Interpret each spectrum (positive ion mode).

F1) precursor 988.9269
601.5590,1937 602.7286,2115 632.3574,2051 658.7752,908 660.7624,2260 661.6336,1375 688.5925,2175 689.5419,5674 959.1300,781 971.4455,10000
Best ion formula, uncertain: C63H122NO6+. Some main peaks are unassigned, so the spectrum may be mixed. It comes off at 30.2 min.

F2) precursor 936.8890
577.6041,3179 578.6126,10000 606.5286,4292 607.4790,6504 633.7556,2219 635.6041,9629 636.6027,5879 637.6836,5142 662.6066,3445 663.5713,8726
Best ion formula, uncertain: C59H118NO6+. It comes off at 30.3 min.

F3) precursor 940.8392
599.4531,5479 600.4218,7539 627.5060,3220 628.4182,4429 655.5110,3232 656.5256,5737[C41H70NO5+] 657.4862,3528 658.5734,5059[C42H76NO4+] 683.6140,4199[C42H83O6+] 684.6052,10000
Best ion formula, uncertain: C60H110NO6+. A better scan would help confirm this. It comes off at 30.4 min.

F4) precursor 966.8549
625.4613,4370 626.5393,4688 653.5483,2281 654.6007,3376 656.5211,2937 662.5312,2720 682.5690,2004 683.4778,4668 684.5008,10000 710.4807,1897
Best ion formula, uncertain: C62H112NO6+. Some main peaks are unassigned, so the spectrum may be mixed. It comes off at 30.4 min.

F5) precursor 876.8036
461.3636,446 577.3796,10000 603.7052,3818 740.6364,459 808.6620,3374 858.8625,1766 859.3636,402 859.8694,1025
Best ion formula, uncertain: C55H106NO6+. Some main peaks are unassigned, so the spectrum may be mixed. It comes off at 31.0 min.

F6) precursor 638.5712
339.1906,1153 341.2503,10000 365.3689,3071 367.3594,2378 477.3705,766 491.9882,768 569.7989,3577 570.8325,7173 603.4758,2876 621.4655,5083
Best ion formula, uncertain: C39H76NO5+. It comes off at 31.2 min.

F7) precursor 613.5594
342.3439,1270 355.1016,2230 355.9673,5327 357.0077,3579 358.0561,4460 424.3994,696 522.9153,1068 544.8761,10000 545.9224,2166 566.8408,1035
Best ion formula, uncertain: C37H74NO5+. The selected precursor is its M+1 isotope peak. It comes off at 31.2 min.

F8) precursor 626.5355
327.2570,2581 353.3027,1829[C22H41O3+] 355.2717,1361 437.1876,646 465.3969,10000[C29H53O4+ (loss of C8H19NO2)] 493.3797,449 558.7717,2700 591.3931,717 596.0137,626 609.4022,1823
Best ion formula, uncertain: C37H72NO6+. It comes off at 31.6 min.

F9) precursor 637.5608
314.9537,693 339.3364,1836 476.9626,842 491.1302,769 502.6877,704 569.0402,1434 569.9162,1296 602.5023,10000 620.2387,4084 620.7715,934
Best ion formula, uncertain: C39H74NO5+. The selected precursor is its M+1 isotope peak. It comes off at 32.6 min.

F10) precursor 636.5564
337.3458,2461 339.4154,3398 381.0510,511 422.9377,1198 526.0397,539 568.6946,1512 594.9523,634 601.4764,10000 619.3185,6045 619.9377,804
Best ion formula, uncertain: C39H74NO5+. A better scan would help confirm this. Some main peaks are unassigned, so the spectrum may be mixed. It comes off at 33.2 min.

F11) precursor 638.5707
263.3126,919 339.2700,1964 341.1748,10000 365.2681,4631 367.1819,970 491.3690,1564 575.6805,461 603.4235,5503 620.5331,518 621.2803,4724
Best ion formula, uncertain: C39H76NO5+. A better scan would help confirm this. Some main peaks are unassigned, so the spectrum may be mixed. It comes off at 33.4 min.

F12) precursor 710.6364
409.1925,588 411.2912,4443 437.3635,10000[C27H49O4+] 439.3789,3386[C27H51O4+] 465.3507,1544 493.1685,1611 521.3934,1199 549.3234,1548 577.5237,1804[C37H69O4+ (loss of C6H15NO2)] 693.3685,1852
Best ion formula, uncertain: C43H84NO6+. It comes off at 34.1 min.

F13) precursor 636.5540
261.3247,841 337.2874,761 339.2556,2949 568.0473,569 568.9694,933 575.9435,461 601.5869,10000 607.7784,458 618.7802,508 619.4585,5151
Best ion formula, uncertain: C39H74NO5+. A better scan would help confirm this. Some main peaks are unassigned, so the spectrum may be mixed. It comes off at 34.3 min.

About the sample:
Species: Mus musculus
MS platform: LTQ-FT Thermo Scientific
Sample: material: hepatocyte lipid droplets; treatment: fed high-fat diet; genotype: wild type; method: TG positive mode LC-MS, LTQ ion trap
Title: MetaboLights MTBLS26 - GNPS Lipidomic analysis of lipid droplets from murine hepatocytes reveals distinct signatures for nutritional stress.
Keywords: murine
MassIVE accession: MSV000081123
